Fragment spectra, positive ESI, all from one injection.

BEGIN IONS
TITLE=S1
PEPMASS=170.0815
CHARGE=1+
139.0395 999 C7H7O3+ (CH5N lost)
152.0711 777 C8H10NO2+ (H2O lost)
89.0717 695
170.0816 647 C8H12NO3+ (precursor)
111.0447 618 C6H7O2+ (C2H5NO lost)
72.0452 578 C3H6NO+ (C5H6O2 lost)
97.0655 300 C6H9O+ (C2H3NO2 lost)
124.0761 290 C7H10NO+ (CH2O2 lost)
134.0605 237 C8H8NO+ (2 H2O lost)
83.0864 197 C6H11+ (C2HNO3 lost)
96.0815 191 C6H10N+ (C2H2O3 lost)
153.0913 189
100.0764 170 C5H10NO+ (C3H2O2 lost)
124.1127 151
84.0453 139 C4H6NO+ (C4H6O2 lost)
96.0451 139 C5H6NO+ (C3H6O2 lost)
83.0499 123 C5H7O+ (C3H5NO2 lost)
146.9621 122
79.0551 110 C6H7+ (C2H5NO3 lost)
128.9514 110
84.0816 107 C5H10N+ (C3H2O3 lost)
65.0395 103 C5H5+
81.0708 99 C6H9+ (C2H3NO3 lost)
58.0661 99 C3H8N+
70.0660 99 C4H8N+
128.0713 94 C6H10NO2+ (C2H2O lost)
111.0559 92
153.0662 90
END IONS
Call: C8H12NO3+; most likely C8H11NO3 as [M+H]+. No structure assigned. It comes off at 1.2 min.

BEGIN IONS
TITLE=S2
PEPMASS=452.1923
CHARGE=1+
120.0814 999 C8H10N+
166.0868 723 C9H12NO2+
70.0660 165 C4H8N+
121.0848 84
84.0814 78 C5H10N+
107.0498 68 C7H7O+
167.0899 59
86.0969 48 C5H12N+
110.0717 30
129.1027 30
103.0550 24
137.0603 24
183.0653 24
220.1075 24
213.1245 23
149.0606 23
131.0496 17
359.2444 17
72.0816 17
242.1006 16
85.0291 16
216.1032 16
116.0716 15
97.0286 15
227.0973 15
435.7588 14
364.7003 14
130.0865 14
END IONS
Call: Tentative composition C22H30NO9+. It comes off at 1.2 min.

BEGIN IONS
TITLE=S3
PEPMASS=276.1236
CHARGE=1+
276.1233 999 C15H18NO4+ (precursor)
258.1131 813 C15H16NO3+ (H2O lost)
240.1026 590 C15H14NO2+ (2 H2O lost)
138.0554 412 C7H8NO2+
212.1079 197 C14H14NO+ (CH2O2 + H2O lost)
136.0762 189 C8H10NO+
259.1167 173
197.0839 154 C13H11NO+•
241.1070 113
144.0661 102 C6H10NO3+
168.0662 92 C8H10NO3+
126.0557 85 C6H8NO2+
108.0815 83 C7H10N+
186.0767 82 C8H12NO4+ (C7H6 lost)
171.0812 76 C12H11O+
211.0990 72
137.0598 57 C8H9O2+
96.0448 54 C5H6NO+
230.1394 49
164.0706 47 C9H10NO2+
86.0969 45 C5H12N+
97.0289 44 C5H5O2+
107.0495 42 C7H7O+
213.1103 41
195.0814 41 C14H11O+ (CH7NO3 lost)
198.0885 39
139.0583 38
141.0659 37
END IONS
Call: C15H18NO4+; most likely C15H17NO4 as [M+H]+. No structure assigned. It comes off at 1.2 min.

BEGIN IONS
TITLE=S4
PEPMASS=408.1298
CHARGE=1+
142.0656 999 C10H8N+
408.1290 874 C19H22NO9+ (precursor)
160.0762 695 C10H10NO+
364.1400 189 C18H22NO7+ (CO2 lost)
85.0292 116 C4H5O2+
143.0685 106
161.0796 85
127.0396 79 C6H7O3+
69.0343 72 C4H5O+
144.0814 67 C10H10N+
81.0343 64 C5H5O+
109.0290 64 C6H5O2+
322.1294 57 C16H20NO6+ (C3H2O3 lost)
115.0546 50 C9H7+
365.1432 50
97.0292 45 C5H5O2+
99.0448 29
70.0657 27
132.0812 23
158.0608 23
73.0292 18
159.0685 17
145.0499 17
130.0655 15
103.0398 15
END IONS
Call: C19H22NO9+; most likely C19H21NO9 as [M+H]+. No structure assigned. It comes off at 1.3 min.
Ranked candidates for C19H21NO9 [M+H]+: 6% O=C(O)CC(=O)OCC1OC(OCc2cnc3ccccc3c2)C(O)C(O)C1O (in silico) | 4% O=C(O)CC(=O)OCC1OC(OCc2ccc3cccnc3c2)C(O)C(O)C1O (in silico) | 90% not listed

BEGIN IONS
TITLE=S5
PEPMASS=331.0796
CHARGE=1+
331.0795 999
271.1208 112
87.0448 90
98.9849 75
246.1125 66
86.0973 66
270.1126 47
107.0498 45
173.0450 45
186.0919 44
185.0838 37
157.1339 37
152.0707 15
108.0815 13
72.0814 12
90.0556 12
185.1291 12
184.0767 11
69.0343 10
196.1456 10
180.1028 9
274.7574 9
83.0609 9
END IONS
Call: Small ions: 108.0815 C7H10N+, 107.0498 C7H7O+, 90.0556 C3H8NO2+, 87.0448 C4H7O2+, 86.0973 C5H12N+, 83.0609 C4H7N2+, 72.0814 C4H10N+, 69.0343 C4H5O+. It comes off at 1.3 min.

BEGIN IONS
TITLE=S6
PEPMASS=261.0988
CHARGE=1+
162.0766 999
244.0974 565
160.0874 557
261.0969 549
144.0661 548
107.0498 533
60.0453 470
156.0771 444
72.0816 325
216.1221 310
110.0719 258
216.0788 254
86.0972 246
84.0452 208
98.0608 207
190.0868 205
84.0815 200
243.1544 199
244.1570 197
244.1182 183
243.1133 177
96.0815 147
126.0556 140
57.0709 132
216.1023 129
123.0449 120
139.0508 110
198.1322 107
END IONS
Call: Precursor loses CH3NO to 216.0788. Small ions: 160.0874 C9H10N3+, 144.0661 C6H10NO3+, 139.0508 C6H7N2O2+, 126.0556 C6H8NO2+, 123.0449 C7H7O2+, 110.0719 C5H8N3+, 107.0498 C7H7O+, 98.0608 C5H8NO+, 96.0815 C6H10N+, 86.0972 C5H12N+, 84.0815 C5H10N+, 84.0452 C4H6NO+, 72.0816 C4H10N+. It comes off at 1.3 min.

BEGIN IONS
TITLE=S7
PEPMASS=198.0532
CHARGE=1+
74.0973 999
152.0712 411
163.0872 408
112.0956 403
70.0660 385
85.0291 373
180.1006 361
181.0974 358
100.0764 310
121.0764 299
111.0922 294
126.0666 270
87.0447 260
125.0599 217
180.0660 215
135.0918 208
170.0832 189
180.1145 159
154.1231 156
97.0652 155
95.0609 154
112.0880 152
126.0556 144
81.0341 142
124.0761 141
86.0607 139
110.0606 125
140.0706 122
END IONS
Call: Ion formula C10H9NNaO2+; adduct and structure open. This ion alone may not settle the call. Much of the strong signal is not assigned to this ion. It comes off at 1.2 min.

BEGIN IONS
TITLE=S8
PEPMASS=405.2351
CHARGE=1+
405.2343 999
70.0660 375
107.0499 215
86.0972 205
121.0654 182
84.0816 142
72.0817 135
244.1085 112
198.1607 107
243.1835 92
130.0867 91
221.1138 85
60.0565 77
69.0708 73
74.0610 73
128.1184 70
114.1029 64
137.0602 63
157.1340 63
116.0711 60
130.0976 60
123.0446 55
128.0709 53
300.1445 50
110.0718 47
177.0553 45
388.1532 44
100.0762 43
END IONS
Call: Tentative formulas, best first: C17H33N4O7+ (score 0.82, explains 69%). The first would be C17H32N4O7 as [M+H]+. If C17H33N4O7+: fragments: 243.1835 C11H23N4O2+, 221.1138 C8H17N2O5+, 198.1607 C10H20N3O+, 177.0553 C10H9O3+, 157.1340 C8H17N2O+, 137.0602 C8H9O2+, 130.0976 C5H12N3O+, 130.0867 C6H12NO2+, 128.1184 C6H14N3+, 128.0709 C6H10NO2+, 123.0446 C7H7O2+, 121.0654 C8H9O+, 116.0711 C5H10NO2+, 114.1029 C5H12N3+, 110.0718 C5H8N3+, 107.0499 C7H7O+, 100.0762 C5H10NO+, 86.0972 C5H12N+, 84.0816 C5H10N+, 74.0610 C3H8NO+, 72.0817 C4H10N+, 70.0660 C4H8N+, 69.0708 C5H9+. Precursor loses C6H10O5 to 243.1835. It comes off at 1.2 min.

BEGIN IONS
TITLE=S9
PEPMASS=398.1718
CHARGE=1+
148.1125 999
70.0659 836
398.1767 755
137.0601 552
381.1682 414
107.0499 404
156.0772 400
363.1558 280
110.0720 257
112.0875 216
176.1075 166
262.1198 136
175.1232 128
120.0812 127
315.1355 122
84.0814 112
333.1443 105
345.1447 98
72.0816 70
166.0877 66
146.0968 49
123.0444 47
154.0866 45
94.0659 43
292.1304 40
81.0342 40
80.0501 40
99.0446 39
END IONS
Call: Tentative formulas, best first: C21H24N3O5+ (score 0.61, explains 75%). The first would be C21H23N3O5 as [M+H]+. If C21H24N3O5+: main product ions: 315.1355 C17H19N2O4+, 292.1304 C14H18N3O4+, 262.1198 C13H16N3O3+, 176.1075 C11H14NO+, 175.1232 C11H15N2+, 166.0877 C9H12NO2+, 156.0772 C6H10N3O2+, 154.0866 C8H12NO2+, 148.1125 C10H14N+, 146.0968 C10H12N+, 137.0601 C8H9O2+, 123.0444 C7H7O2+, 120.0812 C8H10N+, 112.0875 C5H10N3+, 110.0720 C5H8N3+, 107.0499 C7H7O+, 94.0659 C6H8N+, 84.0814 C5H10N+, 81.0342 C5H5O+, 80.0501 C5H6N+, 72.0816 C4H10N+, 70.0659 C4H8N+. It comes off at 1.3 min.

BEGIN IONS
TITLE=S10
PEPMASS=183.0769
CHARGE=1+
124.0399 999 C6H6NO2+ (C2H5NO lost)
138.0919 897
166.0504 879 C8H8NO3+ (NH3 lost)
94.0659 764 C6H8N+ (C2H3NO3 lost)
80.0503 587 C5H6N+
166.0866 460
165.1028 393
124.0762 392 C7H10NO+ (CHNO2 lost)
137.0712 370 C7H9N2O+ (CH2O2 lost)
84.0452 353 C4H6NO+ (C4H5NO2 lost)
68.0504 300 C4H6N+
101.0604 242 C5H9O2+ (C3H2N2O lost)
147.0921 229
142.0867 222
95.0611 207 C5H7N2+ (C3H4O3 lost)
96.0451 202 C5H6NO+ (C3H5NO2 lost)
138.0556 180 C7H8NO2+ (CH3NO lost)
104.1077 169
94.0295 149 C5H4NO+ (C3H7NO2 lost)
83.0500 148 C5H7O+
98.0609 132 C5H8NO+ (C3H3NO2 lost)
113.9642 127
183.0772 125 C8H11N2O3+ (precursor)
96.0817 114 C6H10N+ (C2HNO3 lost)
122.0603 112 C7H8NO+ (CH3NO2 lost)
72.9380 111
95.0500 110 C6H7O+ (C2H4N2O2 lost)
97.0656 108 C6H9O+ (C2H2N2O2 lost)
END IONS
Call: C8H11N2O3+; most likely C8H10N2O3 as [M+H]+. No structure assigned. It comes off at 1.3 min.

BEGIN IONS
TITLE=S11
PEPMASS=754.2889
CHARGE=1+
138.0554 999 C7H8NO2+
276.1085 632 C11H18NO7+
126.0556 449 C6H8NO2+
479.1888 358 C19H31N2O12+
84.0451 246 C4H6NO+
168.0660 208 C8H10NO3+
144.0659 174 C6H10NO3+
186.0770 159 C8H12NO4+
480.1934 83
277.1120 74
139.0589 72
294.1182 70
96.0450 66 C5H6NO+
98.0607 53 C5H8NO+
204.0864 47
110.0722 18
127.0588 14
127.0399 14
187.0793 14
109.0288 14
81.0341 14
479.1226 12
306.7201 12
97.0289 11
120.0815 11
673.7522 11
166.0874 11
745.5978 11
END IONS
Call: [M+H-H2O]+ of C30H49N3O20; a weak lead is CC(=O)NC1C(OC2C(CO)OC(O)C(NC(C)=O)C2OC(C)C(=O)O)OC(CO)C(OC2OC(CO)C(O)C(OC(C)C(=O)O)C2NC(C)=O)C1O or something close to it. It comes off at 1.2 min.
Ranked candidates for C30H49N3O20 [M+H-H2O]+: 12% CC(=O)NC1C(OC2C(CO)OC(O)C(NC(C)=O)C2OC(C)C(=O)O)OC(CO)C(OC2OC(CO)C(O)C(OC(C)C(=O)O)C2NC(C)=O)C1O | 88% not listed

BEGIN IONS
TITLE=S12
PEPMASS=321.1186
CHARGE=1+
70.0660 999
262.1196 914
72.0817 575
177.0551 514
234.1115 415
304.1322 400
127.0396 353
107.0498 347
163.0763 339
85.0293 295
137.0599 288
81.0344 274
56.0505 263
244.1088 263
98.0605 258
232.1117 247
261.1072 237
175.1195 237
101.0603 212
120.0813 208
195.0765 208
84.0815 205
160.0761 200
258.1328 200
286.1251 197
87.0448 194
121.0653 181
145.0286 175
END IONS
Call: Small ions: 160.0761 C10H10NO+, 127.0396 C6H7O3+, 121.0653 C8H9O+, 120.0813 C8H10N+, 107.0498 C7H7O+, 101.0603 C5H9O2+, 98.0605 C5H8NO+, 87.0448 C4H7O2+, 85.0293 C4H5O2+, 84.0815 C5H10N+, 81.0344 C5H5O+, 72.0817 C4H10N+. It comes off at 1.2 min.

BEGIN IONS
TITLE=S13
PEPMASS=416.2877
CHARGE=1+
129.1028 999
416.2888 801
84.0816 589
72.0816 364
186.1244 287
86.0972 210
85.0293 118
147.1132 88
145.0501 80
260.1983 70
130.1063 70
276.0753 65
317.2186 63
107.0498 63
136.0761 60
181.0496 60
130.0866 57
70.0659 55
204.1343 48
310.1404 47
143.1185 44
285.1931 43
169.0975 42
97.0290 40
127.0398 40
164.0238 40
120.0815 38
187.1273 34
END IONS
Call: Tentative formulas, best first: C19H38N5O5+ (score 0.34, explains 83%). Small ions: 147.1132 C6H15N2O2+, 145.0501 C6H9O4+, 136.0761 C8H10NO+, 130.0866 C6H12NO2+, 129.1028 C6H13N2O+, 107.0498 C7H7O+, 86.0972 C5H12N+, 85.0293 C4H5O2+, 84.0816 C5H10N+, 72.0816 C4H10N+, 70.0659 C4H8N+. It comes off at 1.2 min.

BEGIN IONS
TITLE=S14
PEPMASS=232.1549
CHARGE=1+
232.1551 999 C11H22NO4+ (precursor)
214.1446 217 C11H20NO3+ (H2O lost)
176.0923 201 C7H14NO4+ (C4H8 lost)
215.0823 197
84.0816 183 C5H10N+
187.0880 176
107.0498 144 C7H7O+
81.0342 130 C5H5O+
126.0555 127 C6H8NO2+
186.0225 118
216.0271 112
86.0973 106 C5H12N+
97.0293 84 C5H5O2+
172.0983 71 C8H14NO3+ (C3H8O lost)
214.1108 67
110.0606 62 C6H8NO+
72.0817 57 C4H10N+
86.0607 57 C4H8NO+
98.0609 57 C5H8NO+
88.1128 55 C5H14N+
87.0448 55 C4H7O2+
85.0291 54 C4H5O2+
74.0609 52 C3H8NO+
69.0343 52 C4H5O+
173.0720 51
84.0453 49 C4H6NO+
205.0599 47
108.0453 47 C6H6NO+
END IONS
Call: Tentative composition C11H22NO4+. It comes off at 1.3 min.

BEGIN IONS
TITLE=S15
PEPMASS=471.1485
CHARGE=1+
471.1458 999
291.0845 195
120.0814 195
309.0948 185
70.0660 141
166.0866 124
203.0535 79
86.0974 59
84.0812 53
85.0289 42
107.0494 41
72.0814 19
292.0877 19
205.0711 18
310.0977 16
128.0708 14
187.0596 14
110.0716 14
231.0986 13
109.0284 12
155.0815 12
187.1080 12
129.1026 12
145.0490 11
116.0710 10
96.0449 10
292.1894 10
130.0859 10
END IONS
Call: Small ions: 129.1026 C6H13N2O+, 120.0814 C8H10N+, 116.0710 C5H10NO2+, 110.0716 C5H8N3+, 107.0494 C7H7O+, 96.0449 C5H6NO+, 85.0289 C4H5O2+, 84.0812 C5H10N+, 72.0814 C4H10N+, 70.0660 C4H8N+. It comes off at 1.2 min.

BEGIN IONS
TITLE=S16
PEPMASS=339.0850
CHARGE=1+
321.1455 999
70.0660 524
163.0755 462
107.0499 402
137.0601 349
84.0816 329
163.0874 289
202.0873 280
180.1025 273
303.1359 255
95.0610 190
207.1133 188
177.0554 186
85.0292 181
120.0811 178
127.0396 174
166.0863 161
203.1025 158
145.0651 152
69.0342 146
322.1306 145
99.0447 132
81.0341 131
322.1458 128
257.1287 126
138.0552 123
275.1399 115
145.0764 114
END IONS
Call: Small ions: 145.0764 C9H9N2+, 145.0651 C10H9O+, 127.0396 C6H7O3+, 120.0811 C8H10N+, 107.0499 C7H7O+, 99.0447 C5H7O2+, 95.0610 C5H7N2+, 85.0292 C4H5O2+, 84.0816 C5H10N+, 81.0341 C5H5O+, 69.0342 C4H5O+. It comes off at 1.2 min.

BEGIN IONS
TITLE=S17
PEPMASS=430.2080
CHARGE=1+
120.0814 999 C8H10N+
166.0868 692 C9H12NO2+
121.0654 644 C8H9O+
323.1611 565
189.1027 325
86.0972 287 C5H12N+
70.0660 242 C4H8N+
107.0498 229 C7H7O+
130.0505 216 C5H8NO3+
394.1701 202
122.0686 194
72.0817 181 C4H10N+
84.0816 154 C5H10N+
138.0917 137 C8H12NO+
353.1709 130
412.1774 124
121.0846 118
84.0452 112 C4H6NO+
413.1926 106
81.0344 101 C5H5O+
160.1002 101
250.1092 90 C13H16NO4+
129.1027 89
97.0290 87 C5H5O2+
167.0903 84
251.1122 81
162.0558 80 C9H8NO2+
85.0292 78 C4H5O2+
END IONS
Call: Tentative composition C20H32NO9+. This ion alone may not settle the call. It comes off at 1.3 min.

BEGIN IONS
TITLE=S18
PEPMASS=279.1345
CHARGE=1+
166.0617 999
279.1349 756 C14H19N2O4+ (precursor)
136.0762 753 C8H10NO+
116.0712 741 C5H10NO2+
149.0237 410 C8H5O3+
70.0660 242 C4H8N+
69.0708 147 C5H9+
262.1324 139 C14H18N2O3+•
149.0352 133 C7H5N2O2+
73.0293 131 C3H5O2+
73.0657 94 C4H9O+
119.0498 91 C8H7O+
84.0816 89 C5H10N+
137.0798 87
91.0549 84 C7H7+
72.0817 84 C4H10N+
216.1259 78
262.1077 75
107.0497 74 C7H7O+
130.0867 65 C6H12NO2+
57.0708 62 C4H9+
244.1193 59
232.0977 57 C13H14NO3+ (CH5NO lost)
261.1231 55
193.0979 53 C10H13N2O2+ (C4H6O2 lost)
117.0746 51
156.1028 47 C8H14NO2+
87.0450 47 C4H7O2+
END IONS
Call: Tentative composition C14H19N2O4+. It comes off at 1.2 min.

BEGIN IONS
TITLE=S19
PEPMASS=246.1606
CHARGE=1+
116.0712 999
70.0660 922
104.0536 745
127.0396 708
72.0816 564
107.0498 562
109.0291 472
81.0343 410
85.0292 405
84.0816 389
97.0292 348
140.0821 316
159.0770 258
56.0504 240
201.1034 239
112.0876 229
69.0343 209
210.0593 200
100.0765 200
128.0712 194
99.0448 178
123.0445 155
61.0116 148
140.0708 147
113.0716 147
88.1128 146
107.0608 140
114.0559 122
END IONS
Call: Precursor loses C2H7N to 201.1034. Small ions: 140.0821 C6H10N3O+, 113.0716 C5H9N2O+, 112.0876 C5H10N3+, 107.0608 C6H7N2+, 107.0498 C7H7O+, 100.0765 C5H10NO+, 88.1128 C5H14N+, 84.0816 C5H10N+, 81.0343 C5H5O+, 72.0816 C4H10N+, 70.0660 C4H8N+, 69.0343 C4H5O+. It comes off at 1.3 min.

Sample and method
Source: Cyrtopodium glutiniferum
Acquired on: Q Exactive Plus
Preparation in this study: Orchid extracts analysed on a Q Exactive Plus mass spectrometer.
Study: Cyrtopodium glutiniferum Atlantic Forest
